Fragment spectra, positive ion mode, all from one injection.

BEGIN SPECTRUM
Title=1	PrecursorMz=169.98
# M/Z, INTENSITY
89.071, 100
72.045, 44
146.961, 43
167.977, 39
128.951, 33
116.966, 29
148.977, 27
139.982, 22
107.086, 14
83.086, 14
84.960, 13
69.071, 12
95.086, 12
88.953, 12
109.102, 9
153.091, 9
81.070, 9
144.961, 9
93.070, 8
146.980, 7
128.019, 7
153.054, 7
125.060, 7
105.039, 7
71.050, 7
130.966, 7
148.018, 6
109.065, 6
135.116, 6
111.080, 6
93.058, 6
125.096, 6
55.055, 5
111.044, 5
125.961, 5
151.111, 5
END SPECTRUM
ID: Not annotated. Retention time: 6.8 min.

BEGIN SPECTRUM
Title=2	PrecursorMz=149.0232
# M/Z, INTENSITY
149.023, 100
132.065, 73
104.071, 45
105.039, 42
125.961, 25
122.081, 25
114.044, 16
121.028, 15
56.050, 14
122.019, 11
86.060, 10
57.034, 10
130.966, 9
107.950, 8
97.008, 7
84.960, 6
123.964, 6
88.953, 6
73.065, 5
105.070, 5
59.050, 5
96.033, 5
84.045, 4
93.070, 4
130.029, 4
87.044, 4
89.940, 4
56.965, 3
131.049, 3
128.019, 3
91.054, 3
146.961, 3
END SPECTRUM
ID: By mass alone: 87.044 C4H7O2+, 86.060 C4H8NO+, 84.045 C4H6NO+, 57.034 C3H5O+. Retention time: 6.8 min.

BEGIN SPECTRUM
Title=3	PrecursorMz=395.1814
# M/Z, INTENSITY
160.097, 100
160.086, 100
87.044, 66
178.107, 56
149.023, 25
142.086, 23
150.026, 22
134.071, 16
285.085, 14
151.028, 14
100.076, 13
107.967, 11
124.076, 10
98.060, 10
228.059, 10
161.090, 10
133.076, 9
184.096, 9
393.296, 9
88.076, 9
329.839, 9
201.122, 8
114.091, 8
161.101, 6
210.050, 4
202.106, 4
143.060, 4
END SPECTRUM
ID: By mass alone: 142.086 C7H12NO2+, 134.071 C7H8N3+, 133.076 C8H9N2+, 124.076 C7H10NO+, 114.091 C6H12NO+, 100.076 C5H10NO+, 98.060 C5H8NO+, 88.076 C4H10NO+, 87.044 C4H7O2+. Retention time: 6.8 min.

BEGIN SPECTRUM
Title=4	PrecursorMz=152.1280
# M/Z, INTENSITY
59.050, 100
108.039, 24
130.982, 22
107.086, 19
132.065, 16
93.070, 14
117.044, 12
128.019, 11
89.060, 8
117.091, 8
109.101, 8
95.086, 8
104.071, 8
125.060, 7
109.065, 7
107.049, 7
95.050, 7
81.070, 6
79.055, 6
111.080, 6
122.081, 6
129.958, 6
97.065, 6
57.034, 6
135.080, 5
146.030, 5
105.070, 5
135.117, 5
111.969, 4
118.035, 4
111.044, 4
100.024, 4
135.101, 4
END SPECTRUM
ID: By mass alone: 122.081 C4H12NO3+. Retention time: 6.9 min.

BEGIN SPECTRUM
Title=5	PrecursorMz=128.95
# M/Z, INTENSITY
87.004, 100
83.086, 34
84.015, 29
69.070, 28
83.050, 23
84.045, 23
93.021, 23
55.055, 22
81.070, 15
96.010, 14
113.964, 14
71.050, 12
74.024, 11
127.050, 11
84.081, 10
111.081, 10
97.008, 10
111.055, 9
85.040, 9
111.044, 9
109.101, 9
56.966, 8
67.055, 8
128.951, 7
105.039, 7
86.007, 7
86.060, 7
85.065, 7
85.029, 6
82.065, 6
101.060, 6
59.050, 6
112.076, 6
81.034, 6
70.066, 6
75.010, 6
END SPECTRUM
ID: No annotation. Retention time: 7.0 min.

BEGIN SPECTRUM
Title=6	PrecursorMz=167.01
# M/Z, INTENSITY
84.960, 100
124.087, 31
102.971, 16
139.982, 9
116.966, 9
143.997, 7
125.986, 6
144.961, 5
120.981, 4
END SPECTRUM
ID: Reads as calcium adduct ion (CaC5H7N2O2+). Estimated probability 0.89. Retention time: 7.0 min.

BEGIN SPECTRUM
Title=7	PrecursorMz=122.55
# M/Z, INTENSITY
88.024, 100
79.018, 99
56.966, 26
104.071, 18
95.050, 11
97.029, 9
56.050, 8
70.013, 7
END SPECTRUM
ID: Not annotated. Retention time: 7.0 min.

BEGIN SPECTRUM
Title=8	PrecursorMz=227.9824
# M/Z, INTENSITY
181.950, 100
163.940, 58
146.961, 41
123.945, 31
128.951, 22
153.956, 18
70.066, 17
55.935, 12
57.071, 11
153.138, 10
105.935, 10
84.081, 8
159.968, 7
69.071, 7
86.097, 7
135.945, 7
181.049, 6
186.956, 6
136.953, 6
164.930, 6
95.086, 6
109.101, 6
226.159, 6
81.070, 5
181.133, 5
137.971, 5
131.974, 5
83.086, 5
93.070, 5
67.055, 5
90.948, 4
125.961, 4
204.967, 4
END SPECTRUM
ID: Likely inorganic or metal-containing ion. Estimated probability 0.80. Retention time: 7.0 min.

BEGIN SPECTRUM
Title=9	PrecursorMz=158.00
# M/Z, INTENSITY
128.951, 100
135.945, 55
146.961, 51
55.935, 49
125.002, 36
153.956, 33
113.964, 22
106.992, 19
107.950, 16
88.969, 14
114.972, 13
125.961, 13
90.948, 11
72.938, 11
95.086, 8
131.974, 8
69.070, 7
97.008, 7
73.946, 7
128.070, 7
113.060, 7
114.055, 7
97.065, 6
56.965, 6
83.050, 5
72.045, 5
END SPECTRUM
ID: Likely inorganic or metal-containing ion. Estimated probability 0.80. Retention time: 7.0 min.

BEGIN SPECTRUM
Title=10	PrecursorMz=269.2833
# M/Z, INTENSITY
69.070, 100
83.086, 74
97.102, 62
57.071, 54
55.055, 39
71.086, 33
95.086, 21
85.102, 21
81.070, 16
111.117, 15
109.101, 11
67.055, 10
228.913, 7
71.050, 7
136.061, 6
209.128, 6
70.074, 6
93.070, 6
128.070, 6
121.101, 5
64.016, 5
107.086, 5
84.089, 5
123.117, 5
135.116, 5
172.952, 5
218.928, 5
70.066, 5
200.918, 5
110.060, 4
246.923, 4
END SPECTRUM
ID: By mass alone: 111.117 C8H15+, 97.102 C7H13+, 85.102 C6H13+, 83.086 C6H11+, 71.086 C5H11+, 71.050 C4H7O+, 69.070 C5H9+, 67.055 C5H7+. Retention time: 7.0 min.

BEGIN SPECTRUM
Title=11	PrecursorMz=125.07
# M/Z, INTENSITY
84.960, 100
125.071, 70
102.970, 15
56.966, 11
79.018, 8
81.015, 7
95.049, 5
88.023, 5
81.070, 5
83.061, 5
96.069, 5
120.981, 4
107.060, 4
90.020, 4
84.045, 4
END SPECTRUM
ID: By mass alone: 95.049 C6H7O+, 81.070 C6H9+, 79.018 C5H3O+. Retention time: 7.1 min.

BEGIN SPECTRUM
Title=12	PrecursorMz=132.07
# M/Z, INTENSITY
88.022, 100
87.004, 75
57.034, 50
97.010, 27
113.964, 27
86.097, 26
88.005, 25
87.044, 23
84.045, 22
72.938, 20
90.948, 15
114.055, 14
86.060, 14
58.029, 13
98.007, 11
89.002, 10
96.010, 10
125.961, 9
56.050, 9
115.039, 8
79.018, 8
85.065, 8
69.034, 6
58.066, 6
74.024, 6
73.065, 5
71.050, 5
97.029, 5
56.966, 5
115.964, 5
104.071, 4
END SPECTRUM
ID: By mass alone: 86.097 C5H12N+. Possible markers: 86.097 (leucine or isoleucine immonium). Retention time: 7.1 min.

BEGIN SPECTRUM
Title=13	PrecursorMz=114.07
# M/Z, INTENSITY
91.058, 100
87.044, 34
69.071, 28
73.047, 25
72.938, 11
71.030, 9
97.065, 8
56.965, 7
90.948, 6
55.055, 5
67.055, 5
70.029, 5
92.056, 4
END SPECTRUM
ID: By mass alone: 69.071 C5H9+. Retention time: 7.1 min.

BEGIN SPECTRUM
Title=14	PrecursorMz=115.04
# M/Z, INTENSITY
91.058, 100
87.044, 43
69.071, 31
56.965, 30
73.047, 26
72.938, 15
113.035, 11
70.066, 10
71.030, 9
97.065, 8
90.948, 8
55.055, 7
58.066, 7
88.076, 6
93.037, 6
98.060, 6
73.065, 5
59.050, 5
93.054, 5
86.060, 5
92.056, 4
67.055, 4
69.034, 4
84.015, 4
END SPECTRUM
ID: By mass alone: 87.044 C4H7O2+. Retention time: 7.1 min.

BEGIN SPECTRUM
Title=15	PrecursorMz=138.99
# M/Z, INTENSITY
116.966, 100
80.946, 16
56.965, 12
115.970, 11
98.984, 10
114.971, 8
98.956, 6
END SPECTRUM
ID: Likely inorganic or metal-containing ion. Estimated probability 0.80. Retention time: 7.1 min.

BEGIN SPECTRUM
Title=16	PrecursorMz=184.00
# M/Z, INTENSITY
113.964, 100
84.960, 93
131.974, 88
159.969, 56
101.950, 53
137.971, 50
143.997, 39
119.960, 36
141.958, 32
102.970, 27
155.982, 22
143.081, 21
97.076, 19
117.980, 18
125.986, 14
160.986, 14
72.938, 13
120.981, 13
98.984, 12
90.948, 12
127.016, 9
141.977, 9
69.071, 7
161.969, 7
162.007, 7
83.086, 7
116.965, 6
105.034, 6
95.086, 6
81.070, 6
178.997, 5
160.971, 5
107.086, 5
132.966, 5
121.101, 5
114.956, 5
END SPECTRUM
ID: Likely inorganic or metal-containing ion. Estimated probability 0.80. Retention time: 7.1 min.

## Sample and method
Sample origin: Nostoc punctiforme
MS platform: Q Exactive
Preparation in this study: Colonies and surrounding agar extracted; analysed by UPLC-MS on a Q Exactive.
Strain: ATCC 29133 (PCC 73102)
Medium: BG11 agar (with nitrogen)
Extract: colony and surrounding agar
Genotype: pks2 knockout
Title: Nostoc punctiforme ATCC 29133
MassIVE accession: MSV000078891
